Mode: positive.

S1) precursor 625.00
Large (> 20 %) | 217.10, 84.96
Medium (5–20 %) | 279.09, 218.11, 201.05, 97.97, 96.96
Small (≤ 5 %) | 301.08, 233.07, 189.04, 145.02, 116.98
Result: Likely inorganic or metal-containing ion. A better scan would help confirm this. (p = 0.78). Retention 2.4 min.

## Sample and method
Study design: Root exudates of 19 cover crop species grown hydroponically were profiled by LC-MS/MS in DIA mode. The design compares exudate chemistry across crop species, with three replicates per species plus QC, prep and water blanks.
Run details: method: UPLC T3 column, positive mode, Q-TOF DIA; run type: blank
Title: CoverCrop RootExudates LCMS/MS DIA
